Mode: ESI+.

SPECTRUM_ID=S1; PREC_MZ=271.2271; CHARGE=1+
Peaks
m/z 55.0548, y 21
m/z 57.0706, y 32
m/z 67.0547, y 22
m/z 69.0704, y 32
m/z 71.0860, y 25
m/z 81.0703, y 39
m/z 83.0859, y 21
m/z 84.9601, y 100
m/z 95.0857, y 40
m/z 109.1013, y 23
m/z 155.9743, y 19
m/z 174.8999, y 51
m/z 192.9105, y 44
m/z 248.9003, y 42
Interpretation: Best ion formula, uncertain: C16H31O3+. Much of the strong signal is not assigned to this ion. It comes off at 5.9 min.

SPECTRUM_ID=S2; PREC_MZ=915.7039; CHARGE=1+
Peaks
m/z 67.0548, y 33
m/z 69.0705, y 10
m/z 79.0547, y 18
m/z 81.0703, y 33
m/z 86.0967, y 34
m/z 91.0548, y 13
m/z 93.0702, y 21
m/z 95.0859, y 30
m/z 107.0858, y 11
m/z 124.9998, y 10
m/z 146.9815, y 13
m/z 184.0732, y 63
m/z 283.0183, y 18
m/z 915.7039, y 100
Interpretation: By mass alone: 107.0858 C8H11+, 95.0859 C7H11+, 93.0702 C7H9+, 91.0548 C7H7+, 86.0967 C5H12N+, 81.0703 C6H9+, 79.0547 C6H7+, 69.0705 C5H9+, 67.0548 C5H7+. It comes off at 5.5 min.

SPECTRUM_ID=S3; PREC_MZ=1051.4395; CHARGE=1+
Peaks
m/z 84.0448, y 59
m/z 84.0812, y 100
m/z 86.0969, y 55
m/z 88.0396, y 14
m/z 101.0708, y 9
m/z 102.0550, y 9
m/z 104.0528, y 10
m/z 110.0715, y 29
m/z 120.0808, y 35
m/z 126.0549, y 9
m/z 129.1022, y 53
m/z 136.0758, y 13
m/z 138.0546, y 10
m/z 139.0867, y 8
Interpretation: By mass alone: 120.0808 C8H10N+, 110.0715 C5H8N3+, 102.0550 C4H8NO2+, 101.0708 C4H9N2O+, 88.0396 C3H6NO2+, 86.0969 C5H12N+, 84.0812 C5H10N+, 84.0448 C4H6NO+. It comes off at 6.2 min.

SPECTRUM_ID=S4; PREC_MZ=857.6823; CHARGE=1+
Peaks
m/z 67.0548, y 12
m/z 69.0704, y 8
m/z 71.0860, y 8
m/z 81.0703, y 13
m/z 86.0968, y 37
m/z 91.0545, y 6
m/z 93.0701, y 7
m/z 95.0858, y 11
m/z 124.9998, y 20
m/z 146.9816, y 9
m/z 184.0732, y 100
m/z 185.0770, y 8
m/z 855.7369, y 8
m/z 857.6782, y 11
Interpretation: By mass alone: 95.0858 C7H11+, 93.0701 C7H9+, 91.0545 C7H7+, 86.0968 C5H12N+, 81.0703 C6H9+, 71.0860 C5H11+, 69.0704 C5H9+, 67.0548 C5H7+. It comes off at 5.4 min.

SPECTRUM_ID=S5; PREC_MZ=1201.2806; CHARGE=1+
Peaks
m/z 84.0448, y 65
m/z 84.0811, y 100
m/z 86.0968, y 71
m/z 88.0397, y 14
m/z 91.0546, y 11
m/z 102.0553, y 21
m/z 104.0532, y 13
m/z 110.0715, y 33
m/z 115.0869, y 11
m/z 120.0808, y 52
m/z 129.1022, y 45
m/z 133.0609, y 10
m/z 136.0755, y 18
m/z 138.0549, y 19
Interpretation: By mass alone: 120.0808 C8H10N+, 115.0869 C5H11N2O+, 110.0715 C5H8N3+, 102.0553 C4H8NO2+, 91.0546 C7H7+, 88.0397 C3H6NO2+, 86.0968 C5H12N+, 84.0811 C5H10N+, 84.0448 C4H6NO+. It comes off at 6.2 min.

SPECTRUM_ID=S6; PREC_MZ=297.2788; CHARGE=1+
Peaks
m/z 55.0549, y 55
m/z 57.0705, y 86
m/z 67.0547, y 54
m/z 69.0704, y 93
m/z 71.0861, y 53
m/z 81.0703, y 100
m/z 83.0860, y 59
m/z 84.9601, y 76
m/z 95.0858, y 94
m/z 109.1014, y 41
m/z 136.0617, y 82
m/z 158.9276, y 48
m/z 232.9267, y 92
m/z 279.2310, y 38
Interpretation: By mass alone: 109.1014 C8H13+, 95.0858 C7H11+, 83.0860 C6H11+, 81.0703 C6H9+, 71.0861 C5H11+, 69.0704 C5H9+, 67.0547 C5H7+, 57.0705 C4H9+, 55.0549 C4H7+. It comes off at 5.9 min.

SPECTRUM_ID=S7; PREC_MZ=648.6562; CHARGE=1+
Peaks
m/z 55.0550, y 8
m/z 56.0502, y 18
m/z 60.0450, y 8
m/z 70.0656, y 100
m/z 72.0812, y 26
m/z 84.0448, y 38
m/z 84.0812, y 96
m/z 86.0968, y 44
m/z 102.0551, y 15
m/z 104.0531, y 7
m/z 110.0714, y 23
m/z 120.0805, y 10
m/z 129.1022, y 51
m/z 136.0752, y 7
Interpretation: By mass alone: 120.0805 C8H10N+, 110.0714 C5H8N3+, 102.0551 C4H8NO2+, 86.0968 C5H12N+, 84.0812 C5H10N+, 84.0448 C4H6NO+, 72.0812 C4H10N+, 70.0656 C4H8N+, 60.0450 C2H6NO+, 56.0502 C3H6N+, 55.0550 C4H7+. It comes off at 6.2 min.

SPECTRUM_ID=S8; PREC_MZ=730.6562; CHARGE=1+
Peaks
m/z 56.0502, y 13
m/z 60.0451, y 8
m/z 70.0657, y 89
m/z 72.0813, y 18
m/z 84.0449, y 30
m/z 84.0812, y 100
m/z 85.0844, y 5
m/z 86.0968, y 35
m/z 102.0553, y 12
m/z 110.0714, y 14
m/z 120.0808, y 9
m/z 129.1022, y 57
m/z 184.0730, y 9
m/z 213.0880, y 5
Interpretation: By mass alone: 120.0808 C8H10N+, 110.0714 C5H8N3+, 102.0553 C4H8NO2+, 86.0968 C5H12N+, 84.0812 C5H10N+, 84.0449 C4H6NO+, 72.0813 C4H10N+, 70.0657 C4H8N+, 60.0451 C2H6NO+, 56.0502 C3H6N+. It comes off at 6.2 min.

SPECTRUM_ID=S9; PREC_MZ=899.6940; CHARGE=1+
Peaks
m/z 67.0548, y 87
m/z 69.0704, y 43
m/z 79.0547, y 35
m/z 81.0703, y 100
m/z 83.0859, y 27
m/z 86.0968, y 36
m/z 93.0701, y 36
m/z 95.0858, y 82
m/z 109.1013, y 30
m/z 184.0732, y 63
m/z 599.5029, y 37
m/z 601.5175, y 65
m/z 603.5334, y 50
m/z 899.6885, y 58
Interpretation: By mass alone: 109.1013 C8H13+, 95.0858 C7H11+, 93.0701 C7H9+, 86.0968 C5H12N+, 83.0859 C6H11+, 81.0703 C6H9+, 79.0547 C6H7+, 69.0704 C5H9+, 67.0548 C5H7+. It comes off at 5.2 min.

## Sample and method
Organism or sample type: Mus musculus
Instrument: Q Exactive Plus
Preparation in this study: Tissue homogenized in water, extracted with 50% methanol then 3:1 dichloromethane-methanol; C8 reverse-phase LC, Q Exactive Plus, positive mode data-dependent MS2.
Intestine segment position: C
Time: 10 days of treatment
Material: large intestine tissue
Treatment: benznidazole
Health: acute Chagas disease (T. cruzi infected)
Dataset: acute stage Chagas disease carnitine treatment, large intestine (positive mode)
